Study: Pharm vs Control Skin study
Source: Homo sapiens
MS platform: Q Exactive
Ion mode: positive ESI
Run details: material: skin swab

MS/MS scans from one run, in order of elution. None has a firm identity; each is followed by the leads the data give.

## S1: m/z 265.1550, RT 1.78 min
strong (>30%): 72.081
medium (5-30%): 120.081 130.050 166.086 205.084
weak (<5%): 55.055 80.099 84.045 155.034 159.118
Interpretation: Likely Valylphenylalanine, CC(C)C(N)C(=O)NC(Cc1ccccc1)C(=O)O or a close isomer (C14H20N2O3, [M+H]+). Estimated probability 0.75.
Structure candidates for C14H20N2O3 [M+H]+, most likely first: Valylphenylalanine, CC(C)C(N)C(=O)NC(Cc1ccccc1)C(=O)O: 0.75 | not listed: 0.25
Annotated peaks: m/z 166.086 C9H12NO2+ | m/z 130.050 C5H8NO3+ | m/z 120.081 C8H10N+ | m/z 72.081 C4H10N+

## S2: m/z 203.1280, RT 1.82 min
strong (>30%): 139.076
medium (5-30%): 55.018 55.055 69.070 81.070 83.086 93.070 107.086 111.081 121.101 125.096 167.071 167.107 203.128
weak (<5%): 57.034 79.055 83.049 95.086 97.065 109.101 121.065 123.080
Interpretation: Tentatively Sebacic acid, O=C(O)CCCCCCCCC(=O)O or a related isomer (C10H18O4, [M+H]+). Estimated probability 0.52.
Structure candidates for C10H18O4 [M+H]+, most likely first: Sebacic acid, O=C(O)CCCCCCCCC(=O)O: 0.43 | not listed: 0.57
Annotated peaks: m/z 203.128 precursor | m/z 167.107 C10H15O2+ | m/z 139.076 C8H11O2+ | m/z 125.096 C8H13O+ | m/z 121.101 C9H13+ | m/z 111.081 C7H11O+ | m/z 109.101 C8H13+ | m/z 107.086 C8H11+ | m/z 97.065 C6H9O+ | m/z 93.070 C7H9+ | m/z 83.086 C6H11+ | m/z 81.070 C6H9+ | m/z 79.055 C6H7+ | m/z 69.070 C5H9+ | m/z 57.034 C3H5O+ | m/z 55.055 C4H7+ | m/z 55.018 C3H3O+

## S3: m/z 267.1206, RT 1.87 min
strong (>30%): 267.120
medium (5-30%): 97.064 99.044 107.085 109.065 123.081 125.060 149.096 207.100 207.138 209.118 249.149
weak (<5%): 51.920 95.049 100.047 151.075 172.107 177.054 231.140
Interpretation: Ion formula probably C12H20NaO5+. This scan alone may not settle the call. Estimated probability 0.76.
Annotated peaks: m/z 267.120 precursor | m/z 209.118 C12H17O3+ | m/z 207.100 C10H16NaO3+ | m/z 151.075 C9H11O2+ | m/z 149.096 C10H13O+ | m/z 125.060 C7H9O2+ | m/z 123.081 C8H11O+ | m/z 109.065 C7H9O+ | m/z 107.085 C8H11+ | m/z 99.044 C5H7O2+ | m/z 97.064 C6H9O+ | m/z 95.049 C6H7O+

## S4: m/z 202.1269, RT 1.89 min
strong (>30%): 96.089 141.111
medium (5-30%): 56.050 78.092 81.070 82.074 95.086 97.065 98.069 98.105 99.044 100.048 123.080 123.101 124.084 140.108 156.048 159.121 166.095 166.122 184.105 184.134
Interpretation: The ion is C9H17N2O3+. What was isolated is the M+1 isotope of that ion.

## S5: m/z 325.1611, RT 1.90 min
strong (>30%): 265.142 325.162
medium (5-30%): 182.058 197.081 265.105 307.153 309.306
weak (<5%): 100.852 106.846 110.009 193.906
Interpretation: Ion formula probably C15H26NaO6+. Estimated probability 0.69.
Annotated peaks: m/z 325.162 precursor | m/z 307.153 C15H24NaO5+ | m/z 265.142 C13H22NaO4+ | m/z 265.105 C12H18NaO5+ | m/z 197.081 C10H13O4+

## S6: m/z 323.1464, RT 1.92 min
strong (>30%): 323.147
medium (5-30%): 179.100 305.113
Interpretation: Ion formula probably C15H24NaO6+. This scan alone may not settle the call.

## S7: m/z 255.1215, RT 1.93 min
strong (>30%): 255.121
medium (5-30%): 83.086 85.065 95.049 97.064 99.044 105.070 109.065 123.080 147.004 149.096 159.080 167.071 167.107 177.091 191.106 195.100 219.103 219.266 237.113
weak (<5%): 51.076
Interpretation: Mass differences fit C2H4O2 to 195.100, CH2O2 + H2O to 191.106. Low-mass fragments fit 167.107 C10H15O2+, 167.071 C9H11O3+, 149.096 C10H13O+, 123.080 C8H11O+, 109.065 C7H9O+, 105.070 C8H9+, 99.044 C5H7O2+, 97.064 C6H9O+, 95.049 C6H7O+, 85.065 C5H9O+, 83.086 C6H11+.

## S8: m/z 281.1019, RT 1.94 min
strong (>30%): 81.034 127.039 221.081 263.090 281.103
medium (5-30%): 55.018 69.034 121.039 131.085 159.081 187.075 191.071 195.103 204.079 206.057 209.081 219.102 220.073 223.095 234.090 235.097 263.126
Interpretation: The ion is C14H17O6+. Estimated probability 0.96.
Annotated peaks: m/z 281.103 precursor | m/z 235.097 C13H15O4+ | m/z 221.081 C12H13O4+ | m/z 220.073 C12H12O4+• | m/z 219.102 C13H15O3+ | m/z 209.081 C11H13O4+ | m/z 206.057 C11H10O4+• | m/z 204.079 C12H12O3+• | m/z 191.071 C11H11O3+ | m/z 187.075 C12H11O2+ | m/z 159.081 C11H11O+ | m/z 131.085 C10H11+ | m/z 127.039 C6H7O3+ | m/z 81.034 C5H5O+ | m/z 69.034 C4H5O+ | m/z 55.018 C3H3O+
